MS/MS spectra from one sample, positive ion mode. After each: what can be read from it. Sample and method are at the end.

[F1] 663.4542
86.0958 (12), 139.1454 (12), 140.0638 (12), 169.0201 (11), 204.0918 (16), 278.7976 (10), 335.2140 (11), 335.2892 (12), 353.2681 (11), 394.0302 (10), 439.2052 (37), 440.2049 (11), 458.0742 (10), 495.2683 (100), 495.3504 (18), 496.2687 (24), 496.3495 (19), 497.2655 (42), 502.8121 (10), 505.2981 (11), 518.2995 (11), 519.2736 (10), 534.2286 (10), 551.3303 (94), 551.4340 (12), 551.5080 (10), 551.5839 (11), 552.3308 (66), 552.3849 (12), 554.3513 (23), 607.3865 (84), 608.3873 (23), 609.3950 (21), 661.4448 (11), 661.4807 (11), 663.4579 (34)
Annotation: Losses from the precursor: C4H8 to 607.3865. By mass alone: 86.0958 C5H12N+. No confident formula. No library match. tR 8.4 min.

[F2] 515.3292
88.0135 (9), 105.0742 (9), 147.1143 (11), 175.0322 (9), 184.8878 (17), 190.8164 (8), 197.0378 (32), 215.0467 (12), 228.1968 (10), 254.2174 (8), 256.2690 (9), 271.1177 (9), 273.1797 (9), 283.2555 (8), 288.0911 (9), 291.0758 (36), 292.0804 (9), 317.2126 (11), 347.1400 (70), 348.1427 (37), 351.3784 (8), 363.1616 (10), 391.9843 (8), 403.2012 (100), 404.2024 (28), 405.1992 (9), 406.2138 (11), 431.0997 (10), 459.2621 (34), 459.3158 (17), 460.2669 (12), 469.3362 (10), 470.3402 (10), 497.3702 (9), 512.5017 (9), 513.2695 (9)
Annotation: Likely formula C31H47O4P ([M+H]+, ion C31H48O4P+). (p = 0.83). tR 9.6 min.
Assigned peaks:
- 291.0758 C15H16O4P+
- 347.1400 C19H24O4P+ (loss of C12H24)
- 403.2012 C23H32O4P+ (loss of C8H16)
- 459.2621 C27H40O4P+ (loss of C4H8)
Chance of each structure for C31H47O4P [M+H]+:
- CC(=O)CP(=O)(Oc1ccc(C(C)(C)C)cc1C(C)(C)C)Oc1ccc(C(C)(C)C)cc1C(C)(C)C (in silico) 6%
- CC(C)(C)c1cc2c(c(C(C)(C)C)c1)OP(=O)(O)Oc1c(cc(C(C)(C)C)cc1C(C)(C)C)CCC2 6%
- not listed 88%

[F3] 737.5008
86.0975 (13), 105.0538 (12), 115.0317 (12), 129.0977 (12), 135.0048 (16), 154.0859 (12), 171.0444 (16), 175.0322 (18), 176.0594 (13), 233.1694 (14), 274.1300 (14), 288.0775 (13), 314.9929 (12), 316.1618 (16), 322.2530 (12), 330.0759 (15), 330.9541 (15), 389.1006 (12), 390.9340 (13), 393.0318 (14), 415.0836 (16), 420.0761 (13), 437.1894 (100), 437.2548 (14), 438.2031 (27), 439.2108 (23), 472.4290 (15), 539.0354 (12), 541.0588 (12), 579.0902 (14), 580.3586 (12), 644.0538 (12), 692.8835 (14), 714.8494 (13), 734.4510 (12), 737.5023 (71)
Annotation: By mass alone: 105.0538 C4H9O3+, 86.0975 C5H12N+. No confident formula. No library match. tR 6.2 min.

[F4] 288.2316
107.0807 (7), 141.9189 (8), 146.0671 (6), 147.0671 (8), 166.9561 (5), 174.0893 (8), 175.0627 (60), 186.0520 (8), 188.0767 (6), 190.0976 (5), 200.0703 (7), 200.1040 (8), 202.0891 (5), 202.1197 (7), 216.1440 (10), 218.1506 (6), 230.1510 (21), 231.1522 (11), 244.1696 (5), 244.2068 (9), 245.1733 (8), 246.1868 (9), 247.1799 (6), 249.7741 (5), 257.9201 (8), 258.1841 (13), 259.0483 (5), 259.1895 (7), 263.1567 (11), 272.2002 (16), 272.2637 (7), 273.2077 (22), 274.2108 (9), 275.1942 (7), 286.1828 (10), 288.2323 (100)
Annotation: Ion formula probably C19H30NO+. tR 8.9 min.

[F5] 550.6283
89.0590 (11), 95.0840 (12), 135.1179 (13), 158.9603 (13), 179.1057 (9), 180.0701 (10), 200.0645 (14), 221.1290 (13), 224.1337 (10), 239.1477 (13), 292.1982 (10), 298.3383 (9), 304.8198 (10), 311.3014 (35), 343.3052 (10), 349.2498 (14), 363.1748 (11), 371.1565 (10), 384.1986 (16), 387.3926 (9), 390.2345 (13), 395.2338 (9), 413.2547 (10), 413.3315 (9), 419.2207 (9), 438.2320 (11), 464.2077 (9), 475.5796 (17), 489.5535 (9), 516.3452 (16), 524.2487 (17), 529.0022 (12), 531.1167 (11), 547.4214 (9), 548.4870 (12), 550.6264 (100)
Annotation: Ion formula probably C38H80N+. Some main peaks are unassigned, so the spectrum may be mixed. tR 10.4 min.

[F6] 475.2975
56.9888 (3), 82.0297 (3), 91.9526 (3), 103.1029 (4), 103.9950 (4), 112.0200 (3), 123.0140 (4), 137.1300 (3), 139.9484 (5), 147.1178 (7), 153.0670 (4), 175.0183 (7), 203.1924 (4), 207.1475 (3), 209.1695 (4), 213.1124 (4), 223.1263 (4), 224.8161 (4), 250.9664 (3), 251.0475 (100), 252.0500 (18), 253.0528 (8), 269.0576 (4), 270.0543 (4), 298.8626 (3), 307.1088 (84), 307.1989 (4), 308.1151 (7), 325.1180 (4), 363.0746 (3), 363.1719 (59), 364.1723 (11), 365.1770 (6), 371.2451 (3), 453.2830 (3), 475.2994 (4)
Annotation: Likely formula C28H43O4P ([M+H]+, ion C28H44O4P+). (p = 0.86). tR 8.4 min.
Assigned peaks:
- 307.1088 C16H20O4P+ (loss of C12H24)
- 363.1719 C20H28O4P+ (loss of C8H16)
- 475.2994 C28H44O4P+ (precursor)
Chance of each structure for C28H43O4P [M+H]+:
- bis(2,4-ditert-butylphenyl) hydrogen phosphate, CC(C)(C)c1ccc(OP(=O)(O)Oc2ccc(C(C)(C)C)cc2C(C)(C)C)c(C(C)(C)C)c1 30%
- bis(2,6-ditert-butylphenyl) hydrogen phosphate, CC(C)(C)c1cccc(C(C)(C)C)c1OP(=O)(O)Oc1c(C(C)(C)C)cccc1C(C)(C)C 7%
- CC(C)(C)CC(C)(C)c1ccc(OP(=O)(O)Oc2ccc(C(C)(C)CC(C)(C)C)cc2)cc1 4%
- bis(3,5-ditert-butylphenyl) hydrogen phosphate, CC(C)(C)c1cc(OP(=O)(O)Oc2cc(C(C)(C)C)cc(C(C)(C)C)c2)cc(C(C)(C)C)c1 3%
- not listed 56%

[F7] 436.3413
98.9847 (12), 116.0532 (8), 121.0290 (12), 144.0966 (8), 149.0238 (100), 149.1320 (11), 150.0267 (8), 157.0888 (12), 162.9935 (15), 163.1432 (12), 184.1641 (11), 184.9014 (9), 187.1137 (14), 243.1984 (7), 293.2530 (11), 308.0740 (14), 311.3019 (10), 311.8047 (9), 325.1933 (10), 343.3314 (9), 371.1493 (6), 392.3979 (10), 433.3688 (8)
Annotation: Ion formula probably C26H46NO4+. A better scan would help confirm this. (p = 0.78). tR 9.8 min.
Assigned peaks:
- 121.0290 C7H5O2+
- 149.0238 C8H5O3+
- 149.1320 C11H17+

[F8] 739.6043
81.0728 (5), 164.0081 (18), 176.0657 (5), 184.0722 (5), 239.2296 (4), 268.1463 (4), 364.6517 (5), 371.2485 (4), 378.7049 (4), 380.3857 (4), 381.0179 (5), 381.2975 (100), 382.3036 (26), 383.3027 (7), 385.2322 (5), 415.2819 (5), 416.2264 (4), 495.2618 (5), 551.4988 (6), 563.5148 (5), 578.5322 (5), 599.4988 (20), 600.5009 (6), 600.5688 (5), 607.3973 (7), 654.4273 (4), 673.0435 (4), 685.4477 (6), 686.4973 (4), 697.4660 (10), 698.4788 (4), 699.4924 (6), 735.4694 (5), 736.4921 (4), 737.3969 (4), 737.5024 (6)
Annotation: The ion is C42H84NaO8+. A better scan would help confirm this. (p = 0.93). tR 9.2 min.

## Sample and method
Study organism: Homo sapiens
Acquired on: maXis
Preparation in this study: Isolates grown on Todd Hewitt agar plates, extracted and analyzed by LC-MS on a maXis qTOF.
Medium: Todd Hewitt agar
Material: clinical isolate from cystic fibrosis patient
Title: CF Strains Todd Hewitt Agar
